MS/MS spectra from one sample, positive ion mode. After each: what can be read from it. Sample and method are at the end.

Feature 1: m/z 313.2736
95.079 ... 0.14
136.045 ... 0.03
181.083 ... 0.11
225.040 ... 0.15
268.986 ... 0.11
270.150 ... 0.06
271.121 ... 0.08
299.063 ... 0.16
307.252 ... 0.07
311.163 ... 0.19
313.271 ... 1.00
Tentative composition C19H37O3+. This scan alone may not settle the call. tR 7.1 min.

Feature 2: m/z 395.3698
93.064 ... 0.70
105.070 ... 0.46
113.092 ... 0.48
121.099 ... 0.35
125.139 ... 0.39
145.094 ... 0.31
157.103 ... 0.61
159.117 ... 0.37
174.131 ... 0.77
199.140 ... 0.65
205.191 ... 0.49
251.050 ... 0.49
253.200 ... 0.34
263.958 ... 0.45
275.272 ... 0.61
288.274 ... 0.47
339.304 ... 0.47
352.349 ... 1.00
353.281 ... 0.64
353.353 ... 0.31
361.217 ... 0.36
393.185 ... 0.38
Fragments with one fitting formula: 159.117 C12H15+, 105.070 C8H9+. tR 7.1 min.

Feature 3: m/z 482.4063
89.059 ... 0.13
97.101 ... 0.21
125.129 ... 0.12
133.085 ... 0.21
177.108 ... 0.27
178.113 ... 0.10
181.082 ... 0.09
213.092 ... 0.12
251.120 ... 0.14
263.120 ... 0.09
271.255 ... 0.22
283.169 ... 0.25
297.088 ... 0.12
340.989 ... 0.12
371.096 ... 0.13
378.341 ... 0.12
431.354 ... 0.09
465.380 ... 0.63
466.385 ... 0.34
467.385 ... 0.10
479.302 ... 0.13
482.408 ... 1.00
Losses from the precursor: NH3 to 465.380. Tentative composition C25H56NO7+. This scan alone may not settle the call. tR 6.9 min.

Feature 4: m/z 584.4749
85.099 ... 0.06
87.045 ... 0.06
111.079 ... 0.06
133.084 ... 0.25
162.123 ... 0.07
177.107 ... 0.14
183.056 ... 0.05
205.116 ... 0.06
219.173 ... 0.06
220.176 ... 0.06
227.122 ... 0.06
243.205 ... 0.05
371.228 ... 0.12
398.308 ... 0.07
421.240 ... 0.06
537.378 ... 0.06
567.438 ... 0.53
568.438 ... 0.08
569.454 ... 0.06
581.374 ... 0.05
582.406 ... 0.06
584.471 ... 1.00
Tentative composition C30H66NO9+. This scan alone may not settle the call. tR 7.2 min.

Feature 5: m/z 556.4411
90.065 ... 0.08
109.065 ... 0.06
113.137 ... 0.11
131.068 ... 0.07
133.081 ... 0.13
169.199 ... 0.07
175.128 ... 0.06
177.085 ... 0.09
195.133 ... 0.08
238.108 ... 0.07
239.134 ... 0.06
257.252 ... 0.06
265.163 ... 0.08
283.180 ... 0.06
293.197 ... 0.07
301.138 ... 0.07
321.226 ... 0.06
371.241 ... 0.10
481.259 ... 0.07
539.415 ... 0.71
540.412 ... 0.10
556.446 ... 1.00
Losses from the precursor: NH3 to 539.415. Likely formula C28H58O9 ([M+NH4]+, ion C28H62NO9+). Class: Organooxygen compounds. This scan alone may not settle the call. tR 6.6 min.
Candidates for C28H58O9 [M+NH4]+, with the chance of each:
Octaethylene glycol monododecyl ether, CCCCCCCCCCCCOCCOCCOCCOCCOCCOCCOCCOCCO 0.41
not listed 0.59

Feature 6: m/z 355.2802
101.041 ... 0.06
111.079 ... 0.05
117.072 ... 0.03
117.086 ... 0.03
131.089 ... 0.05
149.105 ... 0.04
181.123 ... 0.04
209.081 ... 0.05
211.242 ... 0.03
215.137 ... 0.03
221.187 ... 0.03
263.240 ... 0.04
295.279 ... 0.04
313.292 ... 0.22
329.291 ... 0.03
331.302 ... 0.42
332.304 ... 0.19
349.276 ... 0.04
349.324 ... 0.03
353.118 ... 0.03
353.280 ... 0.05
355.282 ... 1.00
Tentative composition C19H40NaO4+. Another ion of the same compound would help confirm this. tR 7.0 min.

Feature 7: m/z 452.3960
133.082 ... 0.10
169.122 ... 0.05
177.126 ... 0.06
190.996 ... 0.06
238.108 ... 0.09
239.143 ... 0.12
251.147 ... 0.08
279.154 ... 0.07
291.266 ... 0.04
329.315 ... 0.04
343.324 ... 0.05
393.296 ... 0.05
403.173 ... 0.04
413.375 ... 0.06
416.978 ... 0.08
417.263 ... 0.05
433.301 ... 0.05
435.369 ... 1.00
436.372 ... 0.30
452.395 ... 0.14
Losses from the precursor: NH3 to 435.369. Likely formula C24H50O6 ([M+NH4]+, ion C24H54NO6+). Class: Organooxygen compounds. This scan alone may not settle the call. tR 7.3 min.
Candidates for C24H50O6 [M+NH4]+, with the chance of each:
CCCCCCCCCCCCCCOCCOCCOCCOCCOCCO 0.42
not listed 0.58

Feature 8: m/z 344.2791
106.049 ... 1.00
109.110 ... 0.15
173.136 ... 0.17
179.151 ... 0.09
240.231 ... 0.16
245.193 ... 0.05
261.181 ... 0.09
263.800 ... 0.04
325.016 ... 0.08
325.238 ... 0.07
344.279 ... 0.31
Tentative composition C19H38NO4+. tR 6.5 min.

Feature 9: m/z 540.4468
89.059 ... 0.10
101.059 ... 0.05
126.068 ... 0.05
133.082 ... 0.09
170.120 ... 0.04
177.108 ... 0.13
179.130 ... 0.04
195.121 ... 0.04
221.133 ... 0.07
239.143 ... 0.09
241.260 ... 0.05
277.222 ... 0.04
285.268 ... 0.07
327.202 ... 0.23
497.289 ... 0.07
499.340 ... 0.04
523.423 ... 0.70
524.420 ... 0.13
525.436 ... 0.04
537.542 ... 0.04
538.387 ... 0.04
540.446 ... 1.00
Losses from the precursor: NH3 to 523.423. Tentative composition C28H62NO8+. Another ion of the same compound would help confirm this. tR 7.2 min.

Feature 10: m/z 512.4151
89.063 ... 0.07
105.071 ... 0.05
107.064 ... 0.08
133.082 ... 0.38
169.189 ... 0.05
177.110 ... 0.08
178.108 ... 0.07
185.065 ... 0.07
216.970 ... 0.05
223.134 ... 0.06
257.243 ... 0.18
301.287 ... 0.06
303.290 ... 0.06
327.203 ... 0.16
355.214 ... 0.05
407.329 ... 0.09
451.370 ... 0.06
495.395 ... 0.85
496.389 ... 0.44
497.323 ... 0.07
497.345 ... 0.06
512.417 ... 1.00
Tentative composition C26H58NO8+. This scan alone may not settle the call. tR 6.6 min.

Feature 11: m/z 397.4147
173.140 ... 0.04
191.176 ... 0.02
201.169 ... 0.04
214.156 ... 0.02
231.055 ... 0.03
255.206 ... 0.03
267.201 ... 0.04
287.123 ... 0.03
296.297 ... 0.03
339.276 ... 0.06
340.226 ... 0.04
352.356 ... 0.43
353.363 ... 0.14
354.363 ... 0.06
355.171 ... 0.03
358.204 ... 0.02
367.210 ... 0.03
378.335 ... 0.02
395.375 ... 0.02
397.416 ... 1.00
Losses from the precursor: C2H7N to 352.356. Tentative composition C25H53N2O+. tR 6.8 min.
Candidates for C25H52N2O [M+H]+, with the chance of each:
N-[3-(dimethylamino)propyl]icosanamide, CCCCCCCCCCCCCCCCCCCC(=O)NCCCN(C)C 0.07
N-[2-(dimethylamino)ethyl]-N-methylicosanamide, CCCCCCCCCCCCCCCCCCCC(=O)N(C)CCN(C)C 0.04
not listed 0.89

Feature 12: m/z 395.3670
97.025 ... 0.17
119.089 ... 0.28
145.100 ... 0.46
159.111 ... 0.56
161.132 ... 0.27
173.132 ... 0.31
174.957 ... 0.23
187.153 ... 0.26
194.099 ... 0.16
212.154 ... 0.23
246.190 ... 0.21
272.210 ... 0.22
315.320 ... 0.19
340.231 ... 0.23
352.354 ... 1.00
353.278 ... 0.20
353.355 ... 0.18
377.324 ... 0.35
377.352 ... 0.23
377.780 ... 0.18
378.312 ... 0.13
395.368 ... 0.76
Tentative composition C29H47+. This scan alone may not settle the call. Much of the strong signal is not assigned to this ion. tR 7.0 min.

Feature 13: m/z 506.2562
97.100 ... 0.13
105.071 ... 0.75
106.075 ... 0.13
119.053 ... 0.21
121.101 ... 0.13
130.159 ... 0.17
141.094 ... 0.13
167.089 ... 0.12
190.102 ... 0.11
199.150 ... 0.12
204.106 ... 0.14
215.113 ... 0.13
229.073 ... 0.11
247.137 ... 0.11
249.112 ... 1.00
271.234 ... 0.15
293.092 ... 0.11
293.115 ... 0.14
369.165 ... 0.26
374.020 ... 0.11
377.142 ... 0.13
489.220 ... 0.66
The ion is C30H36NO6+. This scan alone may not settle the call. tR 6.9 min.

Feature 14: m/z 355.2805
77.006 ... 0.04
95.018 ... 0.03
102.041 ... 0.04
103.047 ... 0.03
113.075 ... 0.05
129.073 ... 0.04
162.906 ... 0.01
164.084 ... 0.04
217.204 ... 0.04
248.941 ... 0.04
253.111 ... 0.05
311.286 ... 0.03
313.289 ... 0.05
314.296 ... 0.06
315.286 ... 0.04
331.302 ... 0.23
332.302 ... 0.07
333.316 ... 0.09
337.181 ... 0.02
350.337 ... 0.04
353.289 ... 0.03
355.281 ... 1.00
Tentative composition C19H40NaO4+. Another ion of the same compound would help confirm this. tR 7.0 min.

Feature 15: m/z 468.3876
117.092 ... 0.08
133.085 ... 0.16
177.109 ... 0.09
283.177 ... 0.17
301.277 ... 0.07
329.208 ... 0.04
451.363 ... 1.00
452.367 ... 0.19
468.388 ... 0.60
Losses from the precursor: NH3 to 451.363. Likely formula C24H50O7 ([M+NH4]+, ion C24H54NO7+). This scan alone may not settle the call. tR 6.6 min.
Candidates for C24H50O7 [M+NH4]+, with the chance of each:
Hexaethylene glycol monododecyl ether, CCCCCCCCCCCCOCCOCCOCCOCCOCCOCCO 0.24
not listed 0.76

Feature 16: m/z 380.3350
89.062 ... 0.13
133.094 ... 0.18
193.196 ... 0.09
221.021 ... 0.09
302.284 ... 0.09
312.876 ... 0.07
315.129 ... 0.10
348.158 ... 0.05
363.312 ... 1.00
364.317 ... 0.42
[M+NH4]+ of C20H42O5; probably 3,6,9,12-Tetraoxatetracosan-1-ol, CCCCCCCCCCCCOCCOCCOCCOCCO or a near isomer. This scan alone may not settle the call. tR 6.6 min.
Candidates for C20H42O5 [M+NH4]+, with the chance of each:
3,6,9,12-Tetraoxatetracosan-1-ol, CCCCCCCCCCCCOCCOCCOCCOCCO 0.76
not listed 0.24

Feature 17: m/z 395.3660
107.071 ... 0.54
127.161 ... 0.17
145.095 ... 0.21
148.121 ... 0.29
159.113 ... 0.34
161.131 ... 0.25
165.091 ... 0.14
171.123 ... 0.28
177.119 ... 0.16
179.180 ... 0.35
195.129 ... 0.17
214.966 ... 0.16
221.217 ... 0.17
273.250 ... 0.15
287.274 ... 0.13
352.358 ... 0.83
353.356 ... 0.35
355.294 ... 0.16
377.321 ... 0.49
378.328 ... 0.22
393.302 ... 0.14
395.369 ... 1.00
Tentative composition C29H47+. This scan alone may not settle the call. Much of the strong signal is not assigned to this ion. tR 7.0 min.

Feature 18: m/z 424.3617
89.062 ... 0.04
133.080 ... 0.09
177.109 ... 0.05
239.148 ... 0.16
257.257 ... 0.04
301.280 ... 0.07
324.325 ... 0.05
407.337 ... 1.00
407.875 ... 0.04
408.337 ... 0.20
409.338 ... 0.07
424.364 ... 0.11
Losses from the precursor: NH3 to 407.337. Main product ions: 407.337 C22H47O6+, 324.325 C21H42NO+, 239.148 C10H23O6+. [M+NH4]+ of C22H46O6; a weak lead is Laureth-5, CCCCCCCCCCCCOCCOCCOCCOCCOCCO or something close to it. tR 6.6 min.
Candidates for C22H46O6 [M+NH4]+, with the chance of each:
Laureth-5, CCCCCCCCCCCCOCCOCCOCCOCCOCCO 0.61
not listed 0.39

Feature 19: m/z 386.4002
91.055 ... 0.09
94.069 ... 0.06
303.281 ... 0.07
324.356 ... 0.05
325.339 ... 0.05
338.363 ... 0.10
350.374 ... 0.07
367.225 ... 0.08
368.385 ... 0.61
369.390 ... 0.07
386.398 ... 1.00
Tentative composition C24H52NO2+. tR 7.1 min.

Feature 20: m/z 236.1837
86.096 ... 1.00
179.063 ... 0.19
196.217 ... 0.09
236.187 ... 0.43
Tentative composition C14H23N2O+. The selected precursor is its M+1 isotope peak. tR 6.9 min.

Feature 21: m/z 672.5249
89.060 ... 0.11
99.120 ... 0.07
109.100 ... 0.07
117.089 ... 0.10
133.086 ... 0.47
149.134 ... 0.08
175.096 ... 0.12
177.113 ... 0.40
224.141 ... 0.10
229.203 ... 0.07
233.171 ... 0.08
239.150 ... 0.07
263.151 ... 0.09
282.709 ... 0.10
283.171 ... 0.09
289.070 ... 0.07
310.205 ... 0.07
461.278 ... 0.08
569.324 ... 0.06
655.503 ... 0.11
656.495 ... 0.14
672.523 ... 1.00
Tentative composition C34H74NO11+. Class: Organooxygen compounds. tR 7.2 min.

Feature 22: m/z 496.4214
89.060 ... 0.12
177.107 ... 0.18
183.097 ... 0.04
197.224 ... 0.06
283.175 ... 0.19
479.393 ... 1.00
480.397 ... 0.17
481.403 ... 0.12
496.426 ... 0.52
Losses from the precursor: NH3 to 479.393. Fragments with one fitting formula: 89.060 C4H9O2+. tR 7.2 min.

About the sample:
Source: Homo sapiens
Instrument: maXis
Study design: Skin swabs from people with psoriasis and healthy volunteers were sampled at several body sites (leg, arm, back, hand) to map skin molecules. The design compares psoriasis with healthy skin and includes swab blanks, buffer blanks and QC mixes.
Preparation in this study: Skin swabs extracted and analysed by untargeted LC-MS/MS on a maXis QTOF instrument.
Material: skin swab
Clinical group: healthy
Project: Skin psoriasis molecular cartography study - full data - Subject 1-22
Keywords: Skin, Psoriasis
Accession: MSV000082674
